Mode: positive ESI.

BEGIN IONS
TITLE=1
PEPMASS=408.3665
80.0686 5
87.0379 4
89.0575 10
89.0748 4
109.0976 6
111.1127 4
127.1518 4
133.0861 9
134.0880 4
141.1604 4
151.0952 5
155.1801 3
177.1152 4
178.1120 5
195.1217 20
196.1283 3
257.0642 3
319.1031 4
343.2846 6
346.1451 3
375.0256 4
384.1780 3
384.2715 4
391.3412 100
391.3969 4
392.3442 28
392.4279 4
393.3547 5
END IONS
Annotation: Best ion formula, uncertain: C22H50NO5+. A better scan would help confirm this. RT 459 s.
Candidates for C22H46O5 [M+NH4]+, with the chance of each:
- 2-[2-[2-(2-tetradecoxyethoxy)ethoxy]ethoxy]ethanol, CCCCCCCCCCCCCCOCCOCCOCCOCCO 0.28
- other 0.72
Annotated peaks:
- 151.0952 C6H15O4+
- 195.1217 C8H19O5+
- 391.3412 C22H47O5+

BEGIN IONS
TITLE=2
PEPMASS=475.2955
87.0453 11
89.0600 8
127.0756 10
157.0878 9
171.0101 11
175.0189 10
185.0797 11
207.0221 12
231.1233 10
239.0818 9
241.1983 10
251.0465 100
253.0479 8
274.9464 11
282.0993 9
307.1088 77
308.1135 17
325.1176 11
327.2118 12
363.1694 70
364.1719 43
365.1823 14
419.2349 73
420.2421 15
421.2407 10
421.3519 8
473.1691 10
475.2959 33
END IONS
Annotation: Best ion formula, uncertain: C28H44O4P+. Class: Organic phosphoric acids and derivatives. RT 458 s.
Candidates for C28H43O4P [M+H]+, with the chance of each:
- CC(C)(C)CC(C)(C)c1ccc(OP(=O)(O)Oc2ccc(C(C)(C)CC(C)(C)C)cc2)cc1 0.13
- bis(2,4-ditert-butylphenyl) hydrogen phosphate, CC(C)(C)c1ccc(OP(=O)(O)Oc2ccc(C(C)(C)C)cc2C(C)(C)C)c(C(C)(C)C)c1 0.04
- other 0.83
Annotated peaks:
- 239.0818 C12H16O3P+
- 251.0465 C12H12O4P+
- 307.1088 C16H20O4P+
- 327.2118 C25H27+
- 363.1694 C20H28O4P+
- 419.2349 C24H36O4P+
- 420.2421 C24H37O4P+•
- 475.2959 C28H44O4P+ precursor

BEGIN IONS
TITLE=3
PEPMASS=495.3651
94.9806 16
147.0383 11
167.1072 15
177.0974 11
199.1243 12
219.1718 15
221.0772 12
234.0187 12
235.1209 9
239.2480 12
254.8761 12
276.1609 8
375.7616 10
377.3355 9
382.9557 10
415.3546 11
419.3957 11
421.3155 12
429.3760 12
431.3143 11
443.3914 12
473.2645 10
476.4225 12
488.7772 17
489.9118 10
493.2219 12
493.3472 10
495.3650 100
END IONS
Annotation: Composition C27H52NaO6+; not identified further. This ion alone may not settle the call. RT 489 s.

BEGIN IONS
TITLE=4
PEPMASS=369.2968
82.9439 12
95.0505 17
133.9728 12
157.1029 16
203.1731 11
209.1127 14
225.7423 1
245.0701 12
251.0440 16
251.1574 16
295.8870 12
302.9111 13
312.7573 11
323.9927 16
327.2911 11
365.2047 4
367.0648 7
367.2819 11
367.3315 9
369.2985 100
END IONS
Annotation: Best ion formula, uncertain: C20H42NaO4+. This ion alone may not settle the call. RT 461 s.

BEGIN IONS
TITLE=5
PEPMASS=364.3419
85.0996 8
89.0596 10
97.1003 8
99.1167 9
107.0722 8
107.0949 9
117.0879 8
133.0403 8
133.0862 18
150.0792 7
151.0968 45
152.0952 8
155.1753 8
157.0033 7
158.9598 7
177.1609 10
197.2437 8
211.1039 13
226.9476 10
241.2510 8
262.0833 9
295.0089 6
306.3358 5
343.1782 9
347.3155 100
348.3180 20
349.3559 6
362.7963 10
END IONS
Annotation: Best ion formula, uncertain: C20H46NO4+. RT 460 s.
Candidates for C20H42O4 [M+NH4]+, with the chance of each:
- 2-[2-(2-tetradecoxyethoxy)ethoxy]ethanol, CCCCCCCCCCCCCCOCCOCCOCCO 0.30
- other 0.70
Annotated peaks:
- 97.1003 C7H13+
- 99.1167 C7H15+
- 151.0968 C6H15O4+
- 347.3155 C20H43O4+

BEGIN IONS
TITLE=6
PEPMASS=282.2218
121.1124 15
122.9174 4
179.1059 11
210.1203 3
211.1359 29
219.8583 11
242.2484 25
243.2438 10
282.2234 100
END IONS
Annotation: Composition C20H28N+; not identified further. A better scan would help confirm this. RT 470 s.

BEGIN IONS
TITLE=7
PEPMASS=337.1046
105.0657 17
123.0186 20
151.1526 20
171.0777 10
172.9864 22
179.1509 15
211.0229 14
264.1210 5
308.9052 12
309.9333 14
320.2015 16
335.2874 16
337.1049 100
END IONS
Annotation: Best ion formula, uncertain: C18H18NaO5+. This ion alone may not settle the call. RT 455 s.

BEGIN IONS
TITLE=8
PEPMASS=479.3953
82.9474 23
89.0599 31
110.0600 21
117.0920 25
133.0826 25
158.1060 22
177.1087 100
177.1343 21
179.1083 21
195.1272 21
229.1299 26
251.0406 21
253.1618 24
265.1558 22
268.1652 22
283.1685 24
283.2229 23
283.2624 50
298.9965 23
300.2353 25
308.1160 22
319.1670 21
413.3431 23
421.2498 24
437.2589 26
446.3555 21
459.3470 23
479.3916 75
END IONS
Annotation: Best ion formula, uncertain: C26H55O7+. A better scan would help confirm this. Much of the strong signal is not assigned to this ion. RT 457 s.

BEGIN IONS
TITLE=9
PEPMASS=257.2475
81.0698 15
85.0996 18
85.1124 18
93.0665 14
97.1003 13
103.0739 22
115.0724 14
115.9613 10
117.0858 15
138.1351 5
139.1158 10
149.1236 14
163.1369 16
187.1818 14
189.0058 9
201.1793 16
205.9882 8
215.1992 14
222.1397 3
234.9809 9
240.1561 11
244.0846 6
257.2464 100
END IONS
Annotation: Likely formula C16H32O2 ([M+H]+, ion C16H33O2+). Much of the strong signal is not assigned to this ion. RT 475 s.

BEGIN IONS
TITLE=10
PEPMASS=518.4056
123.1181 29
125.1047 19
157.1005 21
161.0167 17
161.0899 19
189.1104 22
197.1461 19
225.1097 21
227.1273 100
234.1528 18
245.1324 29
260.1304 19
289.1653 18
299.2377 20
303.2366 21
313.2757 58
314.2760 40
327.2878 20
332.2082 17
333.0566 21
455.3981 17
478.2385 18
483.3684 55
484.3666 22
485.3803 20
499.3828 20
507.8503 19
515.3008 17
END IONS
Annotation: Best ion formula, uncertain: C28H56NO7+. RT 486 s.

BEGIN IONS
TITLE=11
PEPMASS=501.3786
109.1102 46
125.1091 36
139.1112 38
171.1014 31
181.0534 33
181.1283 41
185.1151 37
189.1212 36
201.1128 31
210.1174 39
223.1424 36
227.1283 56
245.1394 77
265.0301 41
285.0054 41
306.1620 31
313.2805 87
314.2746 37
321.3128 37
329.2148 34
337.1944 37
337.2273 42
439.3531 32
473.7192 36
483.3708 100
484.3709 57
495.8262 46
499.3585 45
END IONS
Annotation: Composition C28H53O7+; not identified further. A better scan would help confirm this. Much of the strong signal is not assigned to this ion. RT 487 s.

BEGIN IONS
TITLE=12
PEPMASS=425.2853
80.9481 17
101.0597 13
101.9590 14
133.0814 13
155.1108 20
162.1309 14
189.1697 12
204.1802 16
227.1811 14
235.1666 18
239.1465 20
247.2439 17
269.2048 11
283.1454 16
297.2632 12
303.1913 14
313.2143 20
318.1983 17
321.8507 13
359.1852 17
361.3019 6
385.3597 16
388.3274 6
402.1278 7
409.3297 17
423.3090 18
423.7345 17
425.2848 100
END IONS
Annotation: Best ion formula, uncertain: C22H42NaO6+. This ion alone may not settle the call. RT 463 s.

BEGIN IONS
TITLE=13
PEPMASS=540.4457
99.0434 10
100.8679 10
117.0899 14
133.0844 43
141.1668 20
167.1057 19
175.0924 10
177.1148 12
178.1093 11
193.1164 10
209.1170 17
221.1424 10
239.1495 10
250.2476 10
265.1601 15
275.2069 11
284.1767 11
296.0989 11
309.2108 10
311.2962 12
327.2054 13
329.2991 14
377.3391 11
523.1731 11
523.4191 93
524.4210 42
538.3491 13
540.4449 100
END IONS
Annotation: [M+NH4]+ of C28H58O8; a weak lead is CCCCCCCCCCCCCCOCCOCCOCCOCCOCCOCCOCCO or something close to it. RT 454 s.

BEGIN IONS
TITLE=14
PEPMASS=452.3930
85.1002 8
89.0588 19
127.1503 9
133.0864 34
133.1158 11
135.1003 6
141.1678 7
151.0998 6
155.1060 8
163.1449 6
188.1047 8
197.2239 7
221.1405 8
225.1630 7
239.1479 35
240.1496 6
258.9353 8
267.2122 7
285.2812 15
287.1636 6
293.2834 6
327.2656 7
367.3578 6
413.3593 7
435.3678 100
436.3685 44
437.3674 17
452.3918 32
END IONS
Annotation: Likely formula C24H50O6 ([M+NH4]+, ion C24H54NO6+). Class: Organooxygen compounds. A better scan would help confirm this. RT 457 s.
Candidates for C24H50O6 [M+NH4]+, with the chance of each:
- CCCCCCCCCCCCCCOCCOCCOCCOCCOCCO 0.47
- other 0.53
Annotated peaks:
- 85.1002 C6H13+
- 135.1003 C6H15O3+
- 155.1060 C9H15O2+
- 239.1479 C10H23O6+
- 435.3678 C24H51O6+
- 452.3918 C24H54NO6+ precursor

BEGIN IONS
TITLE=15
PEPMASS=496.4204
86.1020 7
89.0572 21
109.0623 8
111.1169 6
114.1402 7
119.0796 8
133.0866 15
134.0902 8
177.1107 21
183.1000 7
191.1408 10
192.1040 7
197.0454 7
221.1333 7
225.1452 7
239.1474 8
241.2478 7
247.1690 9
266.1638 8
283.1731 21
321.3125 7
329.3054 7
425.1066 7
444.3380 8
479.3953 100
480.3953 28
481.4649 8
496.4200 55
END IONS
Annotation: Best ion formula, uncertain: C26H58NO7+. A better scan would help confirm this. RT 455 s.
Candidates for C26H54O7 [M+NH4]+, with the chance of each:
- 3,6,9,12,15,18-Hexaoxadotriacontan-1-ol, CCCCCCCCCCCCCCOCCOCCOCCOCCOCCOCCO 0.32
- other 0.68
Annotated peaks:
- 111.1169 C8H15+
- 183.1000 C10H15O3+
- 239.1474 C10H23O6+
- 247.1690 C16H23O2+
- 283.1731 C12H27O7+
- 479.3953 C26H55O7+
- 496.4200 C26H58NO7+ precursor

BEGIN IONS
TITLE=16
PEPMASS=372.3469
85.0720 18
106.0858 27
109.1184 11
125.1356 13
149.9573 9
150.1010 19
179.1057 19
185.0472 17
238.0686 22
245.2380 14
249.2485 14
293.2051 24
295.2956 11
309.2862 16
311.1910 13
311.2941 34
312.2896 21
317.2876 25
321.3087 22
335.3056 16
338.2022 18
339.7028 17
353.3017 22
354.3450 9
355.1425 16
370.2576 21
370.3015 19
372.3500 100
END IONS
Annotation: Best ion formula, uncertain: C22H46NO3+. Much of the strong signal is not assigned to this ion. RT 454 s.

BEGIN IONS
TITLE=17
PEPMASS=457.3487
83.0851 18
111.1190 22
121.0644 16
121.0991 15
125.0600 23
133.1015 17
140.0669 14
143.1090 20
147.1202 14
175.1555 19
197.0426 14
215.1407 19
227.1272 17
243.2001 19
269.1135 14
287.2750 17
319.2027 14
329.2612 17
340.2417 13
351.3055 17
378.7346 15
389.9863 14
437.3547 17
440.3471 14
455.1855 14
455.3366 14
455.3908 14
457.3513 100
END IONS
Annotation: Best ion formula, uncertain: C24H50NaO6+. This ion alone may not settle the call. RT 453 s.

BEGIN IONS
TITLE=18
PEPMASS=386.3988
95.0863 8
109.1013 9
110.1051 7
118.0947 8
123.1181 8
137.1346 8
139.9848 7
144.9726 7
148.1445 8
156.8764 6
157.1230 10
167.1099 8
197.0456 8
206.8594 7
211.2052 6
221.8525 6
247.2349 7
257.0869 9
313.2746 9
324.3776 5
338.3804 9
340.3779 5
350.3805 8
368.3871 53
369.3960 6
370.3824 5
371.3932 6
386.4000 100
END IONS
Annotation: Composition C24H52NO2+; not identified further. RT 466 s.

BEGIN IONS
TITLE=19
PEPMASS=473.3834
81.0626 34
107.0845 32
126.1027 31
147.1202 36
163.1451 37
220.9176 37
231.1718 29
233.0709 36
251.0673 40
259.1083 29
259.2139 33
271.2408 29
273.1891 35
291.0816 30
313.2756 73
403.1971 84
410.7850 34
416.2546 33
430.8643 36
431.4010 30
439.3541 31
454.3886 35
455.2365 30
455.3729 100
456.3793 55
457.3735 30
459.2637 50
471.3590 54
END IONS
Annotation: Composition C27H53O6+; not identified further. A better scan would help confirm this. Much of the strong signal is not assigned to this ion. RT 489 s.

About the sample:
Species named by the depositors: Homo sapiens
Instrument: maXis
Preparation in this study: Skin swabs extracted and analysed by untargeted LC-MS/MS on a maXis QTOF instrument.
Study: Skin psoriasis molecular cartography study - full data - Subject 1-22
Tags: Skin, Psoriasis
